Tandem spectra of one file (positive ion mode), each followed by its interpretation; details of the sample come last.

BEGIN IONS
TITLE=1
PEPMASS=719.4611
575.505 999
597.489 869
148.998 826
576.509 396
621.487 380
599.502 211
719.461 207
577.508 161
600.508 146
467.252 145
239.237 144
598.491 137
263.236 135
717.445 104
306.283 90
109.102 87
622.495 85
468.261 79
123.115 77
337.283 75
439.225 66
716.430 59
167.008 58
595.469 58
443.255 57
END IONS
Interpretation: C39H69NaO8P+; most likely C39H69O8P as [M+Na]+. No structure assigned. Confidence 0.79. Retention time: 10.2 min.
Peak assignments: 109.102 C8H13+ | 148.998 C2H7NaO4P+ | 167.008 C2H9NaO5P+ | 239.237 C16H31O+ | 467.252 C23H41NaO6P+ | 595.469 C37H64NaO4+ | 597.489 C37H66NaO4+ | 599.502 C37H68NaO4+ | 621.487 C39H66NaO4+ (H3PO4 lost) | 719.461 precursor

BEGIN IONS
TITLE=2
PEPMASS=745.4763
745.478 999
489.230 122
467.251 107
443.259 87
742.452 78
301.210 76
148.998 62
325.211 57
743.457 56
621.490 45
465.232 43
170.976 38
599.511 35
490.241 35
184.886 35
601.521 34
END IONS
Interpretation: Best ion formula, uncertain: C41H71NaO8P+. A better scan would help confirm this. Retention time: 10.2 min.

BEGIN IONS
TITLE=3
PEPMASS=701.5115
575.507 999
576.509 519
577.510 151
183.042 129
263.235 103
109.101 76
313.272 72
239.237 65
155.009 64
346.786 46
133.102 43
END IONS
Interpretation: C39H74O8P+; most likely C39H73O8P as [M+H]+. No structure assigned. Confidence 0.98. Retention time: 9.8 min.
Peak assignments: 109.101 C8H13+ | 133.102 C10H13+ | 183.042 C5H12O5P+ | 239.237 C16H31O+ | 575.507 C37H67O4+ | 576.509 C37H68O4+•
Structure candidates for C39H73O8P [M+H]+, most likely first: 1-palmitoyl-2-linoleoyl-glycero-3-phosphoethanol, CCCCCC=CCC=CCCCCCCCC(=O)OC(COC(=O)CCCCCCCCCCCCCCC)COP(=O)(O)OCC: 30% | CCCCCC=CCC=CCCCCCCCC(=O)OCC(COP(=O)(O)OCC)OC(=O)CCCCCCCCCCCCCCC: 13% | CCCCCC=CCC=CCCCCCCCC(=O)OC(COC(=O)C(C)CCCCCCCCCCCCC)COP(=O)(O)OCC: 3% | other: 54%

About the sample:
Mass spectrometer: maXis
Run type: blank
Method: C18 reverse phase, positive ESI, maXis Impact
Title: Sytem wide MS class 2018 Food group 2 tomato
Tags: tomato, food, GFOP
Accession: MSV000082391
